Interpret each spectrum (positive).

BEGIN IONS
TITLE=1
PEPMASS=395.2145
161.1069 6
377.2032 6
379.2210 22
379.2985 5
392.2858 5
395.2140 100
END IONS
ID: Mass differences fit H2O to 377.2032. Small ions: 161.1069 C10H13N2+. It comes off at 252 s.

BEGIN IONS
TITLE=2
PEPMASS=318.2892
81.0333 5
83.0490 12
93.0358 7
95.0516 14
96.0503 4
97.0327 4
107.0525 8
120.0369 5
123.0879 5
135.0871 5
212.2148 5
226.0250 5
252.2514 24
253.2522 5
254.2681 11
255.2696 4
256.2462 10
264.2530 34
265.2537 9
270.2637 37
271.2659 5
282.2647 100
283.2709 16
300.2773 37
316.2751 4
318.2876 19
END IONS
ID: Mass differences fit H2O to 300.2773. Small ions: 83.0490 C5H7O+, 81.0333 C5H5O+. It comes off at 280 s.

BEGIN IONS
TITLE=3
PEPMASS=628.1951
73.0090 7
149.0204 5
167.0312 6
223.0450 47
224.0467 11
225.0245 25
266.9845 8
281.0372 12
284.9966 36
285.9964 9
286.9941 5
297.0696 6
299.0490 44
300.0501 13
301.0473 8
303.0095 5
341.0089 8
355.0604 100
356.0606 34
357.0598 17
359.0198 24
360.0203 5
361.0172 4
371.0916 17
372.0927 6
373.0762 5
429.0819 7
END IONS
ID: Ranked ion formulas (unconfirmed): C31H35NO11P+ (score 0.14, explains 94%). It comes off at 395 s.

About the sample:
Acquired on: impact HD
Run type: blank
Project: Trachymyrmex septentrionalis fungus gardens - NJ2017-NC2019
MassIVE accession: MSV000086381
